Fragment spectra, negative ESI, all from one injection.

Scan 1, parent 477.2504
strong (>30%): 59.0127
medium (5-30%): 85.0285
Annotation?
Likely formula C26H38O8 ([M-H]-, ion C26H37O8-). CE 27.5.

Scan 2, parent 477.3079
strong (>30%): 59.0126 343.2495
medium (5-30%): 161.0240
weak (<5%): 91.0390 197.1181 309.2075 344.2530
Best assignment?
Candidate ion formulas, none certain: C25H41N4O5- (87% of fragment height). CE 27.5.

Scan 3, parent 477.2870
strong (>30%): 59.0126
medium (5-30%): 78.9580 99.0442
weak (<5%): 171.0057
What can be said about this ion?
Candidate ion formulas, none certain: C28H37N4O3- (59% of fragment height). CE 27.5.

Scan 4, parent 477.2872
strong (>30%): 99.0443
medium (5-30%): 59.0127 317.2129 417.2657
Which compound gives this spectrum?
Candidate ion formulas, none certain: C28H37N4O3- (83% of fragment height). Neutral losses: C2H4O2 to 417.2657. CE 27.5.

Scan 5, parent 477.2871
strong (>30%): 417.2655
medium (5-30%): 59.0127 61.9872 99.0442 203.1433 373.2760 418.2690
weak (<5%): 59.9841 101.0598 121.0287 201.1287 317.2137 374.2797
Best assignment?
Candidate ion formulas, none certain: C28H37N4O3- (71% of fragment height). CE 27.5.

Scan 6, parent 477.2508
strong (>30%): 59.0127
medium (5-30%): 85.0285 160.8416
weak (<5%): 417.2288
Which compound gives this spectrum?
Likely formula C26H38O8 ([M-H]-, ion C26H37O8-). CE 27.5.

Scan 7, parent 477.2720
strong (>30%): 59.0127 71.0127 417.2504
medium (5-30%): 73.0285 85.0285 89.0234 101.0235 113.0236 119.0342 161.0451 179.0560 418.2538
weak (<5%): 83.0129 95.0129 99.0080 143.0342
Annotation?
Candidate ion formulas, none certain: C24H37N4O6- (92% of fragment height). CE 27.5.

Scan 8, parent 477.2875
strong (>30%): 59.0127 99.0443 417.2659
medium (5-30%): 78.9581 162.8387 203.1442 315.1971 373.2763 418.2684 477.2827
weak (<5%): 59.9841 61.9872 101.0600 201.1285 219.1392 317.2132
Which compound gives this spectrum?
Candidate ion formulas, none certain: C28H37N4O3- (66% of fragment height). CE 27.5.

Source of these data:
Species named by the depositors: Solidago canadensis
Acquired on: Q Exactive
Data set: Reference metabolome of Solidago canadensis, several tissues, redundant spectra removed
